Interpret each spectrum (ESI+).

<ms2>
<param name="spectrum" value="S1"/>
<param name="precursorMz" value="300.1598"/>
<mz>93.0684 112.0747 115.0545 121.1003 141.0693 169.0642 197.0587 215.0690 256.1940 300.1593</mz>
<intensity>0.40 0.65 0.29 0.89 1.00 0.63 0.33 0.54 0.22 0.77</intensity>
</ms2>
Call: Best ion formula, uncertain: C18H22NO3+. This scan alone may not settle the call. RT 3.4 min.
Peak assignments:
- 300.1593 C18H22NO3+ (precursor)
- 215.0690 C13H11O3+ (loss of C5H11N)
- 197.0587 C13H9O2+
- 169.0642 C12H9O+
- 141.0693 C11H9+
- 121.1003 C9H13+
- 115.0545 C9H7+
- 112.0747 C6H10NO+
- 93.0684 C7H9+

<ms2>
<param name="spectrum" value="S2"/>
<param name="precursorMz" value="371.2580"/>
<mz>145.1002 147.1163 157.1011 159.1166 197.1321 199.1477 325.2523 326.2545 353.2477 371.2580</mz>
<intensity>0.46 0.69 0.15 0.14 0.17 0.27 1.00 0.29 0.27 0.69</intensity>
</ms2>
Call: The ion is C24H35O3+. RT 3.9 min.
Peak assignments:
- 371.2580 C24H35O3+ (precursor)
- 199.1477 C15H19+
- 197.1321 C15H17+
- 159.1166 C12H15+
- 157.1011 C12H13+
- 147.1163 C11H15+
- 145.1002 C11H13+
Candidates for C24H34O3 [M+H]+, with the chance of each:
- CC(CCC(=O)O)C1CCC2C3C=CC4C=CCCC4(C)C3CC(=O)C12C (in silico) (10%)
- 3-Oxo-5beta-chola-8(14),11-dien-24-oic Acid, CC(CCC(=O)O)C1CCC2=C3CCC4CC(=O)CCC4(C)C3C=CC21C (4%)
- not listed (86%)

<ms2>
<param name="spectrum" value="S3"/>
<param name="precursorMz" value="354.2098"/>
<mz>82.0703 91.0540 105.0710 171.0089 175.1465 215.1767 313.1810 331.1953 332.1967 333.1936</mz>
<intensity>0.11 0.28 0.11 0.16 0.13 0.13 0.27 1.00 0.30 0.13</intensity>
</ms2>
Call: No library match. Formula: undetermined. Fragments with one fitting formula: 91.0540 C7H7+. RT 4.1 min.

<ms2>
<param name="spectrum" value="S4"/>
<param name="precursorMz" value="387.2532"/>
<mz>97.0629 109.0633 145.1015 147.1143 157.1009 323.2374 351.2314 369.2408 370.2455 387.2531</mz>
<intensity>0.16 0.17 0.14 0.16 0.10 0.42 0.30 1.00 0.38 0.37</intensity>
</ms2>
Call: Tentatively 3,12-Dioxochol-4-en-24-oic Acid, CC(CCC(=O)O)C1CCC2C3CCC4=CC(=O)CCC4(C)C3CC(=O)C12C or a related isomer (C24H34O4, [M+H]+). RT 3.6 min.

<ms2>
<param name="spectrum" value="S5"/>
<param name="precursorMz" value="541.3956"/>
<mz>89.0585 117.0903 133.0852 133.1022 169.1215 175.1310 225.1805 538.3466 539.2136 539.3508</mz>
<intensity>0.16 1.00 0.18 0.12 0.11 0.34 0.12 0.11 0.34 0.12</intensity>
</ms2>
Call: Likely PPG (9), CC(O)COC(C)COC(C)COC(C)COC(C)COC(C)COC(C)COC(C)COC(C)CO (C27H56O10, [M+H]+). RT 3.5 min.
Peak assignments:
- 175.1310 C9H19O3+
- 169.1215 C10H17O2+
- 133.0852 C6H13O3+
- 117.0903 C6H13O2+
- 89.0585 C4H9O2+
Candidates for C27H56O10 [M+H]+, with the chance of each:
- PPG (9), CC(O)COC(C)COC(C)COC(C)COC(C)COC(C)COC(C)COC(C)COC(C)CO (82%)
- not listed (18%)

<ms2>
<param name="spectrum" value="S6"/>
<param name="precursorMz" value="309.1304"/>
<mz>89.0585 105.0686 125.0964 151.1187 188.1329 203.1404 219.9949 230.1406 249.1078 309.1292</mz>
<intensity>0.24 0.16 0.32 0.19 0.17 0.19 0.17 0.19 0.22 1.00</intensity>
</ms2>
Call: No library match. Formula: undetermined. Losses from the precursor: C2H4O2 to 249.1078. RT 3.4 min.

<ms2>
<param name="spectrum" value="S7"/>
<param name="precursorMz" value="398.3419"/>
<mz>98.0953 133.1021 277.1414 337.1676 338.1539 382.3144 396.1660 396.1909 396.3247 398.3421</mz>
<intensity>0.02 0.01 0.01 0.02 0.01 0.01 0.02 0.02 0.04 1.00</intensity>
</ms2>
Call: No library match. Formula: undetermined. RT 3.4 min.

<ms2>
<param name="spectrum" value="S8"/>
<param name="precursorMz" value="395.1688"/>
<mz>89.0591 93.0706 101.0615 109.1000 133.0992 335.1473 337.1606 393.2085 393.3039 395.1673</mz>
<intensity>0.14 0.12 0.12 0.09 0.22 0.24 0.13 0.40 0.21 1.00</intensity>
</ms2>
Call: Best ion formula, uncertain: C18H28NaO8+. This scan alone may not settle the call. RT 3.6 min.

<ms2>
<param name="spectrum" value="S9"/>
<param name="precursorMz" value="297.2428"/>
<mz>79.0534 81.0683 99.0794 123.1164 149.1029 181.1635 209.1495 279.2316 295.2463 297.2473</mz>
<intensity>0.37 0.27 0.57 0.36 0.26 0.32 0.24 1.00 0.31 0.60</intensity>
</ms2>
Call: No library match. Formula: undetermined. Losses from the precursor: H2O to 279.2316. Fragments with one fitting formula: 123.1164 C9H15+, 99.0794 C6H11O+, 79.0534 C6H7+. RT 4.1 min.

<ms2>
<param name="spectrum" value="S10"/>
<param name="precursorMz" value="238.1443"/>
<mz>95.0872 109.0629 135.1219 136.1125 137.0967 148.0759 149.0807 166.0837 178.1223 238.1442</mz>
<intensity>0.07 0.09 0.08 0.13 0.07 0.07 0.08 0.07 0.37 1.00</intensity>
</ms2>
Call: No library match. Formula: undetermined. Losses from the precursor: C2H4O2 to 178.1223. RT 3.4 min.

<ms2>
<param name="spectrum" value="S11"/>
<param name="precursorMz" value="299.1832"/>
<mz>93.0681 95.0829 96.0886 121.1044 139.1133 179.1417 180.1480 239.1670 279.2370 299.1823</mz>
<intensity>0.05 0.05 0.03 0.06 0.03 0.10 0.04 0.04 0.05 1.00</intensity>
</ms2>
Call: Best ion formula, uncertain: C14H28NaO5+. This ion alone may not settle the call. RT 3.6 min.

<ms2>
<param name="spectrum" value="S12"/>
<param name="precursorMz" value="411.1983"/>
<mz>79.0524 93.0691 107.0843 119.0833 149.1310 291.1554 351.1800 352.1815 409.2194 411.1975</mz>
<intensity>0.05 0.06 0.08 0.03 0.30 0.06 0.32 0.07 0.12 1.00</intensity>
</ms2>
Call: The ion is C19H32NaO8+. This scan alone may not settle the call. RT 4.0 min.

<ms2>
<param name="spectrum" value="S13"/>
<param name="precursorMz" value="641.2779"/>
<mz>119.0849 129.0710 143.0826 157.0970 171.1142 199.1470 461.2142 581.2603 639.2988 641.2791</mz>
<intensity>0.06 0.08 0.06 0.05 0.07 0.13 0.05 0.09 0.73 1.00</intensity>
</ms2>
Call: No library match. Formula: undetermined. Fragments with one fitting formula: 119.0849 C9H11+. RT 4.0 min.

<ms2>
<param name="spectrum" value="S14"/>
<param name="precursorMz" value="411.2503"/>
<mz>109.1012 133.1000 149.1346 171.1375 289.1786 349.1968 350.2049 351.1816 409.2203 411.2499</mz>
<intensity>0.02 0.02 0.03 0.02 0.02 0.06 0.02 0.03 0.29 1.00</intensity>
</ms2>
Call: Best ion formula, uncertain: C24H36NaO4+. This ion alone may not settle the call. RT 3.9 min.

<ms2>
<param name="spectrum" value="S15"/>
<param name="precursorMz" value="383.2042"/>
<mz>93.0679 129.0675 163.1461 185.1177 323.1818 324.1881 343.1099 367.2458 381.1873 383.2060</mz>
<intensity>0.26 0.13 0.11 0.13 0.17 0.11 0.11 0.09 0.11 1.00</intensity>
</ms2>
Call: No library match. Formula: undetermined. Losses from the precursor: C2H4O2 to 323.1818. RT 4.1 min.

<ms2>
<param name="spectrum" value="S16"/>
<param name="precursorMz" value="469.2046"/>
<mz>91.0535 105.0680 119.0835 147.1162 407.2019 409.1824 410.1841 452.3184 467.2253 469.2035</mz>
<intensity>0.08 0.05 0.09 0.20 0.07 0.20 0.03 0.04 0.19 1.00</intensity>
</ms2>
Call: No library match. Formula: undetermined. Losses from the precursor: C2H4O2 to 409.1824. Fragments with one fitting formula: 147.1162 C11H15+, 91.0535 C7H7+. RT 3.6 min.

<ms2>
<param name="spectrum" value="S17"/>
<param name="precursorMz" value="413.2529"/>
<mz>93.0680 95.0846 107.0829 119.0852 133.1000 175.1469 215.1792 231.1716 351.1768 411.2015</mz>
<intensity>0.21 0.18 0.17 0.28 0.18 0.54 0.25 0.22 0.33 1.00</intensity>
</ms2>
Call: The ion is C22H37O7+. This scan alone may not settle the call. RT 4.1 min.

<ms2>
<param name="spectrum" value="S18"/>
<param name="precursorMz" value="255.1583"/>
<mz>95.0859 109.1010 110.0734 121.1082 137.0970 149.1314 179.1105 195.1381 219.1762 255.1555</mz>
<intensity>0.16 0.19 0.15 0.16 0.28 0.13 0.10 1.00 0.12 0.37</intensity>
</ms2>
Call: The ion is C14H23O4+. This scan alone may not settle the call. RT 3.4 min.

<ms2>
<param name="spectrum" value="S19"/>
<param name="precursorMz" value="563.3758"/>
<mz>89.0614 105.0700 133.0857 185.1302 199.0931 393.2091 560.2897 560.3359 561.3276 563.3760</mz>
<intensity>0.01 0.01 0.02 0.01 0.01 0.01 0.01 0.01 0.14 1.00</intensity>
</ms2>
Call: Best ion formula, uncertain: C27H56NaO10+. This ion alone may not settle the call. RT 3.5 min.

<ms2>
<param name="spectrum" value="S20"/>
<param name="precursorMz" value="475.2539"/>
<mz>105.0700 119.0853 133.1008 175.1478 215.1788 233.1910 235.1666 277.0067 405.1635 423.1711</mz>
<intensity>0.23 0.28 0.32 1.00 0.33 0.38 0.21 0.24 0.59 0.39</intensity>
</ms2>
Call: Best ion formula, uncertain: C23H39O10+. This ion alone may not settle the call. RT 4.1 min.

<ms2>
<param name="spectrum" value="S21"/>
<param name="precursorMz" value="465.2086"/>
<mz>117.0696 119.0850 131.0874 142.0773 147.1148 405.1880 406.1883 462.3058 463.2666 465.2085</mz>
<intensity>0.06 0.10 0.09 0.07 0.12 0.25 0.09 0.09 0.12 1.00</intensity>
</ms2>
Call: Best ion formula, uncertain: C22H34NaO9+. This scan alone may not settle the call. RT 3.6 min.

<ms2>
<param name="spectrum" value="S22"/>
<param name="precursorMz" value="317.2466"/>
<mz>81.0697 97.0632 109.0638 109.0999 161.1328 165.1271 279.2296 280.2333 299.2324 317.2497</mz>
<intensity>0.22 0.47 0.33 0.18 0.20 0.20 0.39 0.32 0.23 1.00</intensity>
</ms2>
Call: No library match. Formula: undetermined. Fragments with one fitting formula: 109.0638 C7H9O+, 81.0697 C6H9+. RT 4.0 min.

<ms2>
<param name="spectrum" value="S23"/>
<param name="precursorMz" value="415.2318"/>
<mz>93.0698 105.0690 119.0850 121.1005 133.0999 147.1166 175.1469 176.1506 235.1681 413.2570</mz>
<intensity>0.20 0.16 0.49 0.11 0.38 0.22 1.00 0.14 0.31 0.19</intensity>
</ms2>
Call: Ion C21H35O8+, likely [M+H]+ of C21H34O8; structure open. RT 4.0 min.
Peak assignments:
- 235.1681 C15H23O2+
- 175.1469 C13H19+
- 147.1166 C11H15+
- 133.0999 C10H13+
- 121.1005 C9H13+
- 119.0850 C9H11+
- 105.0690 C8H9+
- 93.0698 C7H9+
Candidates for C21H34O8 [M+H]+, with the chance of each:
- CC(=O)OC(C)C=CC1=C(C)CC(OC2OC(CO)C(O)C(O)C2O)CC1(C)C (in silico) (11%)
- not listed (89%)

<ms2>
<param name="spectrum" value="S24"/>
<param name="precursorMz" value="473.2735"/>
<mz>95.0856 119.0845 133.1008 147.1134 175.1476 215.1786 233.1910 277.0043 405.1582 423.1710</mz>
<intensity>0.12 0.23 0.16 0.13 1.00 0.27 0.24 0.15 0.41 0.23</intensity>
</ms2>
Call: Ion C24H41O9+, likely [M+H]+ of C24H40O9; structure open. This ion alone may not settle the call. RT 4.1 min.
Peak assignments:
- 215.1786 C16H23+
- 175.1476 C13H19+
- 133.1008 C10H13+
- 119.0845 C9H11+
- 95.0856 C7H11+

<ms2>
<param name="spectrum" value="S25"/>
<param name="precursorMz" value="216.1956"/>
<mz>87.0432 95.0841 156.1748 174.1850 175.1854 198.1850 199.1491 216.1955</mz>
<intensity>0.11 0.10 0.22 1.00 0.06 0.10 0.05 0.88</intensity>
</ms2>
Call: Ion C12H26NO2+, likely [M+H]+ of C12H25NO2; structure open. This scan alone may not settle the call. RT 3.4 min.
Peak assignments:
- 216.1955 C12H26NO2+ (precursor)
- 198.1850 C12H24NO+ (loss of H2O)
- 174.1850 C10H24NO+ (loss of C2H2O)
- 156.1748 C10H22N+ (loss of C2H4O2)
- 95.0841 C7H11+
- 87.0432 C4H7O2+

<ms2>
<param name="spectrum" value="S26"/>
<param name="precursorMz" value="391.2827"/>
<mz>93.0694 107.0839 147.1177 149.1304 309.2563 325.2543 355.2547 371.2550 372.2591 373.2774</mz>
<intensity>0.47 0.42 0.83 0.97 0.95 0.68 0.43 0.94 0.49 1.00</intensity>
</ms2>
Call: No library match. Formula: undetermined. Fragments with one fitting formula: 93.0694 C7H9+. RT 4.0 min.

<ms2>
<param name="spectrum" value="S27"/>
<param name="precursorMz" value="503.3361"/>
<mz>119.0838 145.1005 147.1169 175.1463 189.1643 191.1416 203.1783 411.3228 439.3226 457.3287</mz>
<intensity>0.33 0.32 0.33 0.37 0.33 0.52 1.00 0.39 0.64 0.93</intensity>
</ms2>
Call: Ion C30H47O6+, likely [M+H]+ of C30H46O6; structure open. RT 4.0 min.
Peak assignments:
- 457.3287 C29H45O4+ (loss of CH2O2)
- 411.3228 C28H43O2+ (loss of C2H4O4)
- 203.1783 C15H23+
- 191.1416 C13H19O+
- 175.1463 C13H19+
- 147.1169 C11H15+
- 145.1005 C11H13+
Candidates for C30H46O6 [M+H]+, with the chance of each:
- Medicagenic acid, CC1(C)CCC2(C(=O)O)CCC3(C)C(=CCC4C5(C)CC(O)C(O)C(C)(C(=O)O)C5CCC43C)C2C1 (22%)
- C=C(C)C1CCC2(C(=O)O)CCC3(C)C(CCC4C(C)(CC(=O)O)C(C(C)(C)C(=O)O)CCC43C)C12 (3%)
- not listed (75%)

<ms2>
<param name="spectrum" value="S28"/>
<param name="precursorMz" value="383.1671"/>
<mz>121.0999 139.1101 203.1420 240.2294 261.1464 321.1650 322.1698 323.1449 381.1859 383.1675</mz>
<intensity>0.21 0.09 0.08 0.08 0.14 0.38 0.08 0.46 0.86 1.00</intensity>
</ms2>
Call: Ion C17H28NaO8+, likely [M+Na]+ of C17H28O8; structure open. Likely class: Carboxylic acids and derivatives. RT 3.5 min.
Peak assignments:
- 383.1675 C17H28NaO8+ (precursor)
- 323.1449 C15H24NaO6+ (loss of C2H4O2)
- 321.1650 C16H26NaO5+ (loss of CH2O3)
- 261.1464 C16H21O3+
- 203.1420 C14H19O+
- 139.1101 C9H15O+
- 121.0999 C9H13+
Candidates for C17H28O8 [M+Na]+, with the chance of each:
- 4,6,8-triacetyloxynonan-2-yl acetate, CC(=O)OC(C)CC(CC(CC(C)OC(C)=O)OC(C)=O)OC(C)=O (25%)
- [5-acetyloxy-3,3-bis(2-acetyloxyethyl)pentyl] acetate, CC(=O)OCCC(CCOC(C)=O)(CCOC(C)=O)CCOC(C)=O (23%)
- [(2R,3R,4R,5S)-3,4,5-triacetyloxynonan-2-yl] acetate, CCCCC(OC(C)=O)C(OC(C)=O)C(OC(C)=O)C(C)OC(C)=O (8%)
- not listed (44%)

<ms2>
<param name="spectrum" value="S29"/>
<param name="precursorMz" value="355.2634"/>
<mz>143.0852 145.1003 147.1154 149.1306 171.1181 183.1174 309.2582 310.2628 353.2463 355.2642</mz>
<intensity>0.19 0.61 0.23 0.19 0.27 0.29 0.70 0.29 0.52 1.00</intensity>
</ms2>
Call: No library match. Formula: undetermined. Fragments with one fitting formula: 145.1003 C11H13+, 143.0852 C11H11+. RT 3.9 min.

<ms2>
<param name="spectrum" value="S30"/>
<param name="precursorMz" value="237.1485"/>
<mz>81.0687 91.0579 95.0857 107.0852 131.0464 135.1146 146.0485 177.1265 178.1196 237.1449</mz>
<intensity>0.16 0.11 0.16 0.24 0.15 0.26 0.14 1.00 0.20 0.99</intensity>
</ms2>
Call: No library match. Candidate ion formulas, none certain: C14H21O3+ (score 0.20, explains 34%). Losses from the precursor: C2H4O2 to 177.1265. Fragments with one fitting formula: 107.0852 C8H11+. RT 3.4 min.

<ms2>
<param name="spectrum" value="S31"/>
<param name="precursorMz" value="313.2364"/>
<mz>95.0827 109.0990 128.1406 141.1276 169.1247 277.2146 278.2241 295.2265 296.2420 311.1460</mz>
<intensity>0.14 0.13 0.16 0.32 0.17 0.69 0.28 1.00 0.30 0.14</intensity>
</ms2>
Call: Best ion formula, uncertain: C18H33O4+. This scan alone may not settle the call. RT 3.4 min.

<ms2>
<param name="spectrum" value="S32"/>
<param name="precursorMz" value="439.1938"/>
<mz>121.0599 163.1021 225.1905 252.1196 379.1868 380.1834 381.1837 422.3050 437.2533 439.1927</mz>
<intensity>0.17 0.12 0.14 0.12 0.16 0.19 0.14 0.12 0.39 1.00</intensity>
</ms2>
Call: Best ion formula, uncertain: C20H32NaO9+. This scan alone may not settle the call. RT 3.5 min.

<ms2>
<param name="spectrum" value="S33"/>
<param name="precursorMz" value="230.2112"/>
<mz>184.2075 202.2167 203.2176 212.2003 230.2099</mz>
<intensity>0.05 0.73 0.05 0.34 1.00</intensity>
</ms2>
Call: The ion is C13H28NO2+. This scan alone may not settle the call. RT 4.0 min.

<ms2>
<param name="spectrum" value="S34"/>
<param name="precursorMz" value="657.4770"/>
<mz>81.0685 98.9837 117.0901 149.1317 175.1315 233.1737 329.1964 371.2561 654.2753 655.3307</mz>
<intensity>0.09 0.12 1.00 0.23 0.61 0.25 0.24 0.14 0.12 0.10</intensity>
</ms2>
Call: Likely PPG (11), CC(O)COC(C)COC(C)COC(C)COC(C)COC(C)COC(C)COC(C)COC(C)COC(C)COC(C)CO (C33H68O12, [M+H]+). Likely class: Organooxygen compounds. RT 4.0 min.
Peak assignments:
- 233.1737 C12H25O4+
- 175.1315 C9H19O3+
- 149.1317 C11H17+
- 117.0901 C6H13O2+
- 81.0685 C6H9+
Candidates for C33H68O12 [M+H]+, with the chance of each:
- PPG (11), CC(O)COC(C)COC(C)COC(C)COC(C)COC(C)COC(C)COC(C)COC(C)COC(C)COC(C)CO (73%)
- not listed (27%)

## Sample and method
Organism: Homo sapiens
MS platform: maXis
Method: maXis QTOF LC-MS
Data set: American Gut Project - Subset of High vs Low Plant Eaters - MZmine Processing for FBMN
Tags: Metabolomics, Feature Based Molecular Networking
MassIVE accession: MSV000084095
